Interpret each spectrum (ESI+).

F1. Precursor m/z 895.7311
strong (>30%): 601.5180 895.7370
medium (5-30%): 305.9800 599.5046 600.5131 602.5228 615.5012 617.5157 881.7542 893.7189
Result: Best ion formula, uncertain: C57H99O7+. Retention time: 10.4 min.
Annotated peaks: 599.5046: C39H67O4+; 600.5131: C39H68O4+•; 601.5180: C39H69O4+; 615.5012: C39H67O5+; 617.5157: C39H69O5+; 895.7370: precursor

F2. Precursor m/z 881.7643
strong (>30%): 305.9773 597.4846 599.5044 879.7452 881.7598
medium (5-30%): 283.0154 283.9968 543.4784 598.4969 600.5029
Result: Best ion formula, uncertain: C57H101O6+. This scan alone may not settle the call. Retention time: 10.5 min.

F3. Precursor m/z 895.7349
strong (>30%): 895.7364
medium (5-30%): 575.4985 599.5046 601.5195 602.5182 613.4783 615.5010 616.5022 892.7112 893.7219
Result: Best ion formula, uncertain: C57H99O7+. Retention time: 10.7 min.
Annotated peaks: 575.4985: C37H67O4+; 599.5046: C39H67O4+; 601.5195: C39H69O4+; 613.4783: C39H65O5+; 615.5010: C39H67O5+; 616.5022: C39H68O5+•; 895.7364: precursor

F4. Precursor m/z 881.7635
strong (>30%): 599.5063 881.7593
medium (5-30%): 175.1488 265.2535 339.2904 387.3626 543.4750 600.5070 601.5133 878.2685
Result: Best ion formula, uncertain: C57H101O6+. Class: Glycerolipids. Retention time: 11.4 min.
Annotated peaks: 175.1488: C13H19+; 265.2535: C18H33O+; 339.2904: C21H39O3+; 387.3626: C27H47O+; 543.4750: C36H63O3+; 600.5070: C39H68O4+•; 881.7593: precursor

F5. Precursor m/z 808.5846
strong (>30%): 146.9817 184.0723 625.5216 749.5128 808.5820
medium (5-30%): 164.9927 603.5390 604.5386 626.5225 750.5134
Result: Ion C44H84NNaO8P+, likely [M+Na]+ of C44H84NO8P; structure open. Retention time: 13.2 min.
Annotated peaks: 146.9817: C2H5NaO4P+; 164.9927: C2H7NaO5P+; 808.5820: precursor

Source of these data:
Source given for the study: food metagenome
Mass spectrometer: maXis
Sample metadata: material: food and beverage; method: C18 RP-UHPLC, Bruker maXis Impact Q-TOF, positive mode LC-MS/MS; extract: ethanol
Project: Global Foodomics dataset 3500
